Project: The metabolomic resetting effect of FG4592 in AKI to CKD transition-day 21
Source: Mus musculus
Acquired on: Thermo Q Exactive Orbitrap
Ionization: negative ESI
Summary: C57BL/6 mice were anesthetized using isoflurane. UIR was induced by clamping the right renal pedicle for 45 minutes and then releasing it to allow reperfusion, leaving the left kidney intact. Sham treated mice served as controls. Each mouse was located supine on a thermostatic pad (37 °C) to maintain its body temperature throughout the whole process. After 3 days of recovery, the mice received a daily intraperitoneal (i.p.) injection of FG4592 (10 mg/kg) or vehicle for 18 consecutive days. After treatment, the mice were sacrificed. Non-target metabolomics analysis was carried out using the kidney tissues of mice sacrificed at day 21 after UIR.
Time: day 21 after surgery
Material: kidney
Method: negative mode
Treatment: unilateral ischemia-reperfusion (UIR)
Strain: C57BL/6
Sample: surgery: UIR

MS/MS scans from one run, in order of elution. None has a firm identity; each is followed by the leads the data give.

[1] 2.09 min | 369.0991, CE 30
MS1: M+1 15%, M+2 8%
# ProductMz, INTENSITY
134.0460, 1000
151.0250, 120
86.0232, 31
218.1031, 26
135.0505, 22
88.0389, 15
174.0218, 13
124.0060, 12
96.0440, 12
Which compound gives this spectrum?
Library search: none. Candidate ion formulas, none certain: C12H21N2O9S- (100% of fragment height).

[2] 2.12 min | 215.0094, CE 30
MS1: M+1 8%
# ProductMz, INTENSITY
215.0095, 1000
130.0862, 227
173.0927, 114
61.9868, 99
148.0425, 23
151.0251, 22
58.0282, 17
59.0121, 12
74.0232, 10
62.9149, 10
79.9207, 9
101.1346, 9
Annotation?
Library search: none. Formula: undetermined. By mass alone: 59.0121 C2H3O2-, 58.0282 C2H4NO-.

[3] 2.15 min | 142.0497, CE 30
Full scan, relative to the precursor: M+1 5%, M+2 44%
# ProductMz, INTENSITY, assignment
142.0498, 1000, C6H8NO3- (precursor)
100.0387, 96, C4H6NO2-
85.0277, 82, C4H5O2-
71.0120, 47, C3H3O2-
98.0593, 47, C5H8NO-
98.0228, 39, C4H4NO2-
58.0281, 33, C2H4NO-
97.0280, 33, C5H5O2-
99.0435, 30, C5H7O2-
69.0331, 29, C4H5O-
99.9241, 27, 
114.0545, 27, C5H8NO2-
97.9296, 24, 
82.0278, 22, C4H4NO-
Which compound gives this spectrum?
Ion formula probably C6H8NO3-.

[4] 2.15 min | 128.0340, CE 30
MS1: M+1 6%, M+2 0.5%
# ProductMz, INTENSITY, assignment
128.0341, 1000, C5H6NO3- (precursor)
84.0440, 43, C4H6NO-
82.0284, 43, C4H4NO-
85.0282, 32, C4H5O2-
57.0329, 6, C3H5O-
Identity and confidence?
Ion formula probably C5H6NO3-. A better scan would help confirm this.

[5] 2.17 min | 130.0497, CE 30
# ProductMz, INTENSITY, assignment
102.9872, 1000, 
88.0389, 943, C3H6NO2-
130.0492, 534, C5H8NO3- (precursor)
85.0279, 330, C4H5O2-
73.0278, 326, C3H5O2-
Which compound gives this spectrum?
Ion C5H8NO3-, likely [M-H]- of C5H9NO3; structure open. A better scan would help confirm this. The spectrum may be mixed.

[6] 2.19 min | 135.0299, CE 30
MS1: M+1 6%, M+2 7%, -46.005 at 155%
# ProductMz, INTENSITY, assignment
135.0301, 1000, C5H3N4O- (precursor)
92.0239, 371, C4H2N3-
93.0270, 8, 
Which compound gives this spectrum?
Composition C5H3N4O-; not identified further. Likely class: Imidazopyrimidines. A better scan would help confirm this.

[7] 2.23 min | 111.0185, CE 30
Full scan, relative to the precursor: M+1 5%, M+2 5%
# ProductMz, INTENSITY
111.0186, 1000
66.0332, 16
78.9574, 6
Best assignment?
Ion formula probably C4H3N2O2-. A better scan would help confirm this.

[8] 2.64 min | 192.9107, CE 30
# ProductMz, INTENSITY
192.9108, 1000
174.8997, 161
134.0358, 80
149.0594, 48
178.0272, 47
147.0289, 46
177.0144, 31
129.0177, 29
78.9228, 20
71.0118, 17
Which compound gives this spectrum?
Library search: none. Formula: undetermined. Precursor loses H2O to 174.8997.

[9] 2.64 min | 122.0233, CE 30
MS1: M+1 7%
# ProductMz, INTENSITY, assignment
122.0235, 1000, C6H4NO2- (precursor)
94.0284, 371, C5H4NO-
95.0125, 66, C5H3O2-
66.0333, 30, C4H4N-
95.0315, 10, 
93.0454, 7, 
79.0284, 7, 
What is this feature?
Ion C6H4NO2-, likely [M-H]- of C6H5NO2; structure open.

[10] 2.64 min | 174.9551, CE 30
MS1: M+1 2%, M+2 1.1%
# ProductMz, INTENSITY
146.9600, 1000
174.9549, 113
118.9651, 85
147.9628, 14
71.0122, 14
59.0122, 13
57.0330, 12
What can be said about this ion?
Likely inorganic or metal-containing ion.

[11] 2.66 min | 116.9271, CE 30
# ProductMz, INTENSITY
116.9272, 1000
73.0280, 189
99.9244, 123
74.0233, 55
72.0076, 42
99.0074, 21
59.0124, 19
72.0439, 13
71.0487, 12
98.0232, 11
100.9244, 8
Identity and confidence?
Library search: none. Formula: undetermined.

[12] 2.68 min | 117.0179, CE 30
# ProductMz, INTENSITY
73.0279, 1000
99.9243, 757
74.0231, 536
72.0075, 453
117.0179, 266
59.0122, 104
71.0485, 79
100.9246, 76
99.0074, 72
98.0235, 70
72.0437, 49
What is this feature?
Ion formula probably C4H5O4-. May be an in-source fragment. The spectrum may be mixed.

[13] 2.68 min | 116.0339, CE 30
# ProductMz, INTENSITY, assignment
99.9243, 1000, 
73.0279, 970, C3H5O2-
98.0234, 249, C4H4NO2-
116.0339, 249, C4H6NO3- (precursor)
72.0438, 216, C3H6NO-
74.0231, 141, C2H4NO2-
59.0123, 131, C2H3O2-
99.0073, 122, C4H3O3-
71.0485, 91, 
102.9872, 75, 
103.9881, 67, 
88.0385, 30, 
104.9852, 20, 
71.0121, 17, 
106.9713, 15, 
What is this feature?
Ion C4H6NO3-, likely [M-H]- of C4H7NO3; structure open. A better scan would help confirm this. The spectrum may be mixed.
Ranked candidates for C4H7NO3 [M-H]-: Succinamic acid, NC(=O)CCC(=O)O 0.44; 3-amino-2-methyl-3-oxopropanoic acid, CC(C(N)=O)C(=O)O 0.05; not listed 0.51

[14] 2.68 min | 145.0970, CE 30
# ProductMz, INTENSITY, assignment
145.0970, 1000, C6H13N2O2- (precursor)
101.0594, 354, C5H9O2-
127.0386, 293, 
57.0331, 196, C3H5O-
102.0545, 196, C4H8NO2-
83.0488, 163, C5H7O-
128.0338, 119, 
74.0230, 112, C2H4NO2-
59.0121, 105, C2H3O2-
115.9190, 99, 
99.0436, 88, C5H7O2-
71.0123, 77, C3H3O2-
127.0489, 61, 
100.9243, 48, 
102.0332, 42, 
118.0284, 33, 
73.0279, 30, C3H5O2-
71.0484, 29, C4H7O-
85.0280, 29, C4H5O2-
99.0800, 23, 
101.0231, 22, 
95.1236, 20, 
84.0440, 19, C4H6NO-
65.9967, 19, C3NO-
Annotation?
Ion C6H13N2O2-, likely [M-H]- of C6H14N2O2; structure open. The spectrum may be mixed.

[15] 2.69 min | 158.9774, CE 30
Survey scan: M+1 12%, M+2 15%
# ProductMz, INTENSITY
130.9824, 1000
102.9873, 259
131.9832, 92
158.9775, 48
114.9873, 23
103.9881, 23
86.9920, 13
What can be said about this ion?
Probably not a sample metabolite as such: magnesium adduct ion, MgC3H3O6-.

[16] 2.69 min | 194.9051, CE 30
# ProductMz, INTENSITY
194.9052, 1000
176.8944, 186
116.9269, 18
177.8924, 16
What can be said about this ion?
Likely inorganic or metal-containing ion.
